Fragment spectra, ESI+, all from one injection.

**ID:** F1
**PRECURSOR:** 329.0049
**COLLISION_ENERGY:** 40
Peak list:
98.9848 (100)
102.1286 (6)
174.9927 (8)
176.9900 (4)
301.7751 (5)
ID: Tentative composition C9H19Cl3O4P+. What was isolated is the M+2 isotope of that ion. Estimated probability 0.78. Elutes at 204 s.

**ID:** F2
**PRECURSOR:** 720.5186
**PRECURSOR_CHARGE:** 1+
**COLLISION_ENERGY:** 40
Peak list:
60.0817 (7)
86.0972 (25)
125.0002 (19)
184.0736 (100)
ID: A weak lead: PC 30:1;O, C38H75NO9P, [M]+. Estimated probability 0.87. Elutes at 206 s.
Peaks:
  60.0817 C3H10N+
  86.0972 C5H12N+
  125.0002 C2H6O4P+
  184.0736 C5H15NO4P+

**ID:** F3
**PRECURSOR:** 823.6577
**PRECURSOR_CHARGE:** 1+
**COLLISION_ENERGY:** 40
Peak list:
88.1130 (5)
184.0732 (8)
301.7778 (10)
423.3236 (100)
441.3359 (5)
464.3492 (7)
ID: Ion formula C54H88NaO4+; adduct and structure open. This ion alone may not settle the call. Elutes at 207 s.

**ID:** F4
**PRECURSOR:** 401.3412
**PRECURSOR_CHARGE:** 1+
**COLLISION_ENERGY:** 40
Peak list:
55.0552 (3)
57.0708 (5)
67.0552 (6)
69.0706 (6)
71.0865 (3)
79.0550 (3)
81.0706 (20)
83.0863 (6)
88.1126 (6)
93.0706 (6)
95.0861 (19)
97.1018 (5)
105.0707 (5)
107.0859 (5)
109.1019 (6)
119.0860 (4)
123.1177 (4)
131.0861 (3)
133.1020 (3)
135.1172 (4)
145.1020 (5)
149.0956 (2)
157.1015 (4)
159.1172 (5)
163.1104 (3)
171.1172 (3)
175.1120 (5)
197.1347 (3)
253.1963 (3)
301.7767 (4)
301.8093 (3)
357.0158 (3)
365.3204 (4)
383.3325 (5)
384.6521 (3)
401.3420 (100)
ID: Ion C27H45O2+, likely [M+H]+ of C27H44O2; structure open. Likely class: Steroids and steroid derivatives. Estimated probability 0.80. Elutes at 208 s.
Peaks:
  55.0552 C4H7+
  57.0708 C4H9+
  67.0552 C5H7+
  69.0706 C5H9+
  71.0865 C5H11+
  79.0550 C6H7+
  81.0706 C6H9+
  83.0863 C6H11+
  93.0706 C7H9+
  95.0861 C7H11+
  97.1018 C7H13+
  105.0707 C8H9+
  107.0859 C8H11+
  109.1019 C8H13+
  119.0860 C9H11+
  123.1177 C9H15+
  131.0861 C10H11+
  133.1020 C10H13+
  135.1172 C10H15+
  145.1020 C11H13+
  157.1015 C12H13+
  159.1172 C12H15+
  171.1172 C13H15+
  175.1120 C12H15O+
  383.3325 C27H43O+
  401.3420 C27H45O2+ precursor
Candidates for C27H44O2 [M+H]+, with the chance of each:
  13% 5alpha-Cholestane-3,6-dione, CC(C)CCCC(C)C1CCC2C3CC(=O)C4CC(=O)CCC4(C)C3CCC12C
  7% CC(C)CCCC(C)C1CCC2C3CCC4(O)C(=O)C=CCC4(C)C3CCC12C
  4% CC(C)CCCC(C)C1CCC2C3C(C=O)=C4CC(O)CCC4(C)C3CCC12C
  4% alfacalcidol, C=C1C(=CC=C2CCCC3(C)C2CCC3C(C)CCCC(C)C)CC(O)CC1O
  3% CC(C)CCCC(C)C1CCC2C3CCC45OC4C(=O)CCC5(C)C3CCC12C
  69% not listed

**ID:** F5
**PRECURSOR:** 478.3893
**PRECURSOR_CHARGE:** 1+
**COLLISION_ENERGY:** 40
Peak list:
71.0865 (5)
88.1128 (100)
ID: Tentative composition C29H52NO4+. Estimated probability 0.84. Elutes at 209 s.
Peaks:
  71.0865 C5H11+
  88.1128 C5H14N+

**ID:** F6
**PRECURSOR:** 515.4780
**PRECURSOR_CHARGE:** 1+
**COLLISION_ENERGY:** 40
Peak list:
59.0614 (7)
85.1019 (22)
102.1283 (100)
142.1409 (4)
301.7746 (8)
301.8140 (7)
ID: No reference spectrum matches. Ranked ion formulas (unconfirmed): C30H63N2O4+ (score 0.35, explains 48%). Fragments with one fitting formula: 102.1283 C6H16N+, 85.1019 C6H13+. Elutes at 210 s.

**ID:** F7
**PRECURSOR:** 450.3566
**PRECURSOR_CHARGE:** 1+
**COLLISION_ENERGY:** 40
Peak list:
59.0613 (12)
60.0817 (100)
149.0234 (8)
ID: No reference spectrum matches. Ranked ion formulas (unconfirmed): C27H48NO4+ (score 0.24, explains 54%). Fragments with one fitting formula: 60.0817 C3H10N+, 59.0613 C2H7N2+. Elutes at 211 s.

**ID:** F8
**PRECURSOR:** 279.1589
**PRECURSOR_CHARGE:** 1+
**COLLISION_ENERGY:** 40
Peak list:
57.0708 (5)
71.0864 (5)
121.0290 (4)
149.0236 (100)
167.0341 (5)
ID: [M+H]+ of C16H22O4; best candidate, uncertain: MEHP, CCCCC(CC)COC(=O)c1ccccc1C(=O)O. Likely class: Benzene and substituted derivatives. Estimated probability 0.66. Elutes at 211 s.
Peaks:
  57.0708 C4H9+
  71.0864 C5H11+
  121.0290 C7H5O2+
  149.0236 C8H5O3+
  167.0341 C8H7O4+
Candidates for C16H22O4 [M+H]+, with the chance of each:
  66% MEHP, CCCCC(CC)COC(=O)c1ccccc1C(=O)O
  4% Octyl hydrogen phthalate, CCCCCCCCOC(=O)c1ccccc1C(=O)O
  30% not listed

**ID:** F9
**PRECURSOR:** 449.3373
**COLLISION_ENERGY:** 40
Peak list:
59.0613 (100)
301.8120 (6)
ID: Tentative composition C26H45N2O4+. Estimated probability 0.79. Elutes at 211 s.
Peaks:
  59.0613 C2H7N2+
Candidates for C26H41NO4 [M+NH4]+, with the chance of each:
  12% CC(CCC(=O)NCC(=O)O)C1CCC2C3CC=C4CC(O)CCC4(C)C3CCC12C
  88% not listed

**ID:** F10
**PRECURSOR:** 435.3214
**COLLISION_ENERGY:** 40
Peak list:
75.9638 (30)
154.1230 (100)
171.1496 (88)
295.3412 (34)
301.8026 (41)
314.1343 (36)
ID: Tentative composition C25H43N2O4+. Estimated probability 0.60. Elutes at 211 s.
Peaks:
  154.1230 C9H16NO+
  171.1496 C9H19N2O+

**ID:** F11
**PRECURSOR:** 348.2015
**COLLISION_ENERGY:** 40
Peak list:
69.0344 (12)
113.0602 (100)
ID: [M+NH4]+ of C16H26O7; a weak lead is Tetraethylene glycol dimethacrylate, C=C(C)C(=O)OCCOCCOCCOCCOC(=O)C(=C)C or something close to it. Likely class: Carboxylic acids and derivatives. Estimated probability 0.51. Elutes at 212 s.
Peaks:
  69.0344 C4H5O+
  113.0602 C6H9O2+
Candidates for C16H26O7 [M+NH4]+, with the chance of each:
  40% Tetraethylene glycol dimethacrylate, C=C(C)C(=O)OCCOCCOCCOCCOC(=O)C(=C)C
  60% not listed

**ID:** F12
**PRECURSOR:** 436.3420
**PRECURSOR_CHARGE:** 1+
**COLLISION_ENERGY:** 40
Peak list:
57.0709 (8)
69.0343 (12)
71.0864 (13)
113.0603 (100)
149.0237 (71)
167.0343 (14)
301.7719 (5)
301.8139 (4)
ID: Ion C26H46NO4+, likely [M+NH4]+ of C26H42O4; structure open. Estimated probability 0.83. Elutes at 213 s.
Peaks:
  57.0709 C4H9+
  69.0343 C4H5O+
  71.0864 C5H11+
  113.0603 C6H9O2+
  149.0237 C8H5O3+
  167.0343 C8H7O4+

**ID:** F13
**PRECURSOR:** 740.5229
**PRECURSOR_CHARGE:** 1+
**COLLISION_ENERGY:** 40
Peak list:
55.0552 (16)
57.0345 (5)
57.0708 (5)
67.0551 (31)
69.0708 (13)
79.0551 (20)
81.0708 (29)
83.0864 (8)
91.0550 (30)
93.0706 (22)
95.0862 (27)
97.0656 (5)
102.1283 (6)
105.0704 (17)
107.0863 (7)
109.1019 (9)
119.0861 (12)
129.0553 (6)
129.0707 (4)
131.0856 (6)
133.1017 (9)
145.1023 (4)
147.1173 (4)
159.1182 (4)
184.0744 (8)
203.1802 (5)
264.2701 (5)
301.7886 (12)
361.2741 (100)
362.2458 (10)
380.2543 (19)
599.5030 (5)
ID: Ion formula C41H75NO8P+; adduct and structure open. Likely class: Glycerophospholipids. Estimated probability 0.97. Elutes at 213 s.
Peaks:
  55.0552 C4H7+
  57.0345 C3H5O+
  57.0708 C4H9+
  67.0551 C5H7+
  69.0708 C5H9+
  79.0551 C6H7+
  81.0708 C6H9+
  83.0864 C6H11+
  91.0550 C7H7+
  93.0706 C7H9+
  95.0862 C7H11+
  97.0656 C6H9O+
  102.1283 C6H16N+
  105.0704 C8H9+
  107.0863 C8H11+
  109.1019 C8H13+
  119.0861 C9H11+
  129.0553 C6H9O3+
  129.0707 C10H9+
  131.0856 C10H11+
  133.1017 C10H13+
  145.1023 C11H13+
  147.1173 C11H15+
  159.1182 C12H15+
  184.0744 C5H15NO4P+
  203.1802 C15H23+
  264.2701 C18H34N+

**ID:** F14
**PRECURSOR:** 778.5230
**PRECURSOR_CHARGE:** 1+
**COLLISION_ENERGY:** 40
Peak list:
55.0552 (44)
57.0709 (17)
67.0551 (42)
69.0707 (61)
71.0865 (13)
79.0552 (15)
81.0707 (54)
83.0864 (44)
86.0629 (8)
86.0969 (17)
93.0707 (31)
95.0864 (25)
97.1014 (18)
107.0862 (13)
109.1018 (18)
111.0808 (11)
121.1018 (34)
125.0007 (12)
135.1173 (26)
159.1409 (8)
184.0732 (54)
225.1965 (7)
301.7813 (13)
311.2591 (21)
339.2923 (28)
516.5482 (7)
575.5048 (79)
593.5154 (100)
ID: A weak lead: PS 34:1;O, C40H76NO11P, [M+H]+. Estimated probability 0.57. Elutes at 213 s.
Peaks:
  55.0552 C4H7+
  57.0709 C4H9+
  67.0551 C5H7+
  69.0707 C5H9+
  71.0865 C5H11+
  79.0552 C6H7+
  81.0707 C6H9+
  83.0864 C6H11+
  86.0969 C5H12N+
  93.0707 C7H9+
  95.0864 C7H11+
  97.1014 C7H13+
  107.0862 C8H11+
  109.1018 C8H13+
  111.0808 C7H11O+
  121.1018 C9H13+
  125.0007 C2H6O4P+
  135.1173 C10H15+
  184.0732 C9H12O4+•
  311.2591 C19H35O3+
  339.2923 C21H39O3+
  575.5048 C37H67O4+
  593.5154 C37H69O5+

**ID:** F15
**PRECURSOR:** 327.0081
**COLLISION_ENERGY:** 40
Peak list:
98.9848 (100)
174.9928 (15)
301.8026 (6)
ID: Tentative composition C9H19Cl3O4P+. Estimated probability 0.80. Elutes at 213 s.
Candidates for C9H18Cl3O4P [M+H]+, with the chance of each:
  19% Tris(2-chloropropyl) phosphate, CC(Cl)COP(=O)(OCC(C)Cl)OCC(C)Cl
  17% Tris(1-chloro-2-propyl)phosphate, CC(CCl)OP(=O)(OC(C)CCl)OC(C)CCl
  6% bis(1-chloropropan-2-yl) 2-chloropropyl phosphate, CC(Cl)COP(=O)(OC(C)CCl)OC(C)CCl
  4% 1-chloropropan-2-yl bis(2-chloropropyl) phosphate, CC(Cl)COP(=O)(OCC(C)Cl)OC(C)CCl
  4% Tris(3-chloropropyl) phosphate, O=P(OCCCCl)(OCCCCl)OCCCCl
  50% not listed

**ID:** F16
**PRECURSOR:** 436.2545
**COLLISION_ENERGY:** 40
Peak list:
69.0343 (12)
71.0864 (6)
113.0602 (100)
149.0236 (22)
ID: [M+NH4]+ of C20H34O9; best candidate, uncertain: C=C(C)C(=O)OCCOCCOCCOCCOCCOCCOC(=O)C(=C)C. Likely class: Carboxylic acids and derivatives. Estimated probability 0.65. The spectrum may be mixed. Elutes at 214 s.
Peaks:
  69.0343 C4H5O+
  71.0864 C5H11+
  113.0602 C6H9O2+
  149.0236 C8H5O3+
Candidates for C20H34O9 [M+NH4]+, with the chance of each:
  65% C=C(C)C(=O)OCCOCCOCCOCCOCCOCCOC(=O)C(=C)C
  35% not listed

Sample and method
Sample origin: Homo sapiens
Acquired on: Thermo Q Exactive HF hybrid Orbitrap
This injection: strain: A549; time: 4 days; treatment: mock infection (DMEM only); material: A549 cells
Title: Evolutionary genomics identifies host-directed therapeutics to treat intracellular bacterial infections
